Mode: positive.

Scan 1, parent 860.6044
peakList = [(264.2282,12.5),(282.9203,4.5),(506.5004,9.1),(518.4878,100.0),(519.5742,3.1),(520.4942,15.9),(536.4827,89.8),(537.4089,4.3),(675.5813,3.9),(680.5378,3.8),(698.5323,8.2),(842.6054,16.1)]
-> Ion formula C46H86NO13+; adduct and structure open. A better scan would help confirm this. Elutes at 32.2 min.

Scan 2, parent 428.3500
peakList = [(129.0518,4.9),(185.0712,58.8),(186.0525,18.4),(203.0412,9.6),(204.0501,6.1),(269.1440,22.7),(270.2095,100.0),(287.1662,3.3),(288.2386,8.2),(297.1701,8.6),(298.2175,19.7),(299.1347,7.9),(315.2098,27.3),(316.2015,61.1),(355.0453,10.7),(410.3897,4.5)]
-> Ion formula probably C28H46NO2+. A better scan would help confirm this. Much of the strong signal is not assigned to this ion. Elutes at 32.8 min.

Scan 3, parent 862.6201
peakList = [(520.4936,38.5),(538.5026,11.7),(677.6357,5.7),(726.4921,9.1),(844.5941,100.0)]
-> Ion formula probably C46H88NO13+. A better scan would help confirm this. Elutes at 33.4 min.

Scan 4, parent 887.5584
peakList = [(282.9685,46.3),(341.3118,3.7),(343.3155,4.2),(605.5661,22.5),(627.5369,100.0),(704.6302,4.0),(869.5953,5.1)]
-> Ion formula C45H85NaO13P+; adduct and structure open. A better scan would help confirm this. Elutes at 33.2 min.

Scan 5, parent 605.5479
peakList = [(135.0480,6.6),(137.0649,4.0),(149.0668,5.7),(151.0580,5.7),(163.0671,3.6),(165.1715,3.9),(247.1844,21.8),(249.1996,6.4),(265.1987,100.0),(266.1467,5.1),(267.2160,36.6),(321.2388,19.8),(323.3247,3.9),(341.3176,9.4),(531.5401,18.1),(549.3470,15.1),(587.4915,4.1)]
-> Ion formula C39H73O4+; adduct and structure open. A better scan would help confirm this. Elutes at 32.4 min.

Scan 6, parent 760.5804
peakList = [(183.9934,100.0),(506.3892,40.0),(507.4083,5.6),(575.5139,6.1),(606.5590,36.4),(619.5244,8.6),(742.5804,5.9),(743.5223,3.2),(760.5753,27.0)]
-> Ion formula probably C42H83NO8P+. Elutes at 32.3 min.

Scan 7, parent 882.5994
peakList = [(283.0451,24.2),(286.9650,10.7),(600.5939,6.3),(601.6143,6.1),(619.5428,10.6,"C43H71O2+"),(621.5125,16.0),(622.4974,100.0),(623.5889,20.4),(626.2457,6.2),(683.6773,11.4),(697.4412,12.2),(721.5490,7.3,"C43H78O6P+ (C2H11NO7 lost)"),(795.6751,31.3),(822.5117,7.9),(824.6680,6.9),(847.6418,7.9),(864.5729,72.3),(865.6594,11.1)]
-> Ion formula probably C45H89NO13P+. This ion alone may not settle the call. Elutes at 32.7 min.

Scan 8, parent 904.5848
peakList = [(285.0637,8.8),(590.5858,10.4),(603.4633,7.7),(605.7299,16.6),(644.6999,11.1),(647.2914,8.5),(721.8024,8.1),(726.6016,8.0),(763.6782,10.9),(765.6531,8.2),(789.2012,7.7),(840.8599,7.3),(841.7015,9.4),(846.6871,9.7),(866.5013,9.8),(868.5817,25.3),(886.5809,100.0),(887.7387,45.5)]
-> Ion formula probably C47H87NO13P+. A better scan would help confirm this. Elutes at 33.1 min.

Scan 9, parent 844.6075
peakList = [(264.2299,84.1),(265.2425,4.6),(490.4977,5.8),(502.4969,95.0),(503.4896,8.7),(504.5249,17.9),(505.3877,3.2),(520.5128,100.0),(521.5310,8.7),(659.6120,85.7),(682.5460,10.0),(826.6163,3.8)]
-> Ion formula C46H86NO12+; adduct and structure open. A better scan would help confirm this. Elutes at 33.5 min.

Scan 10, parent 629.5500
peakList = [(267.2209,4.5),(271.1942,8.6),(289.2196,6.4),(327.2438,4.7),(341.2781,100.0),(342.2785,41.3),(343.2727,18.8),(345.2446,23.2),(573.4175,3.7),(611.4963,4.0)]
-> Ion formula probably C41H73O4+. This spectrum alone may not be enough to confirm it. Much of the strong signal is not assigned to this ion. Elutes at 32.7 min.

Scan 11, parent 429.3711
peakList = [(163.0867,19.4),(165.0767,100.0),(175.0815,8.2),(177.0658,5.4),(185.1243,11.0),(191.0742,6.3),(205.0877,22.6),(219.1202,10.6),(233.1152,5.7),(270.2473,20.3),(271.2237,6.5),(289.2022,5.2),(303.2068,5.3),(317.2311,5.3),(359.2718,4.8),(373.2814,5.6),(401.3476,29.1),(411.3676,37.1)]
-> Ion formula probably C29H49O2+. A better scan would help confirm this. Much of the strong signal is not assigned to this ion. Elutes at 32.5 min.

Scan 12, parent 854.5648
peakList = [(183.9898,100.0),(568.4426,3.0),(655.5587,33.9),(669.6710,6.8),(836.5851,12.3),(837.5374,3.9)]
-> Ion formula probably C50H81NO8P+. A better scan would help confirm this. Much of the strong signal is not assigned to this ion. Elutes at 33.1 min.

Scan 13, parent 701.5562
peakList = [(184.0270,100.0,"C8H9O3P+•"),(642.4286,11.5),(683.5701,13.5)]
-> Likely formula C39H77N2O6P ([M+H]+, ion C39H78N2O6P+). Class: Sphingolipids. A better scan would help confirm this. Elutes at 32.6 min.

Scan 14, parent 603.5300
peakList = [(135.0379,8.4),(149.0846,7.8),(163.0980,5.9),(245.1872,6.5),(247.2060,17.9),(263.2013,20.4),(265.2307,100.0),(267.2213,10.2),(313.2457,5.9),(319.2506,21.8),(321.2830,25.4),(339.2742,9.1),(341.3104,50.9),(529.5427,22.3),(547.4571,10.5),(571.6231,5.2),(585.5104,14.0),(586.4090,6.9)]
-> Ion formula C39H71O4+; adduct and structure open. A better scan would help confirm this. Much of the strong signal is not assigned to this ion. Elutes at 33.4 min.

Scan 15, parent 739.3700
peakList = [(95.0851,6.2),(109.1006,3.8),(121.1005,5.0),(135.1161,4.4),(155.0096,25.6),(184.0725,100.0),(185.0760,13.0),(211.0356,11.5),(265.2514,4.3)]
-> Small ions: 121.1005 C9H13+, 95.0851 C7H11+. Elutes at 32.7 min.

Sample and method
Species: Homo sapiens
Instrument: LTQ Orbitrap Velos
Preparation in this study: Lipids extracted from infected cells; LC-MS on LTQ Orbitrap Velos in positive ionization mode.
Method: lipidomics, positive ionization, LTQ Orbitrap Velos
Treatment: icSARS-CoV delta ORF6 mutant infection
Time: 60 h post-infection
Material: cells
Dose: MOI 5
Strain: 2B4
Dataset: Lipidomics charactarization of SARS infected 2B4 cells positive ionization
Keywords: proteomics
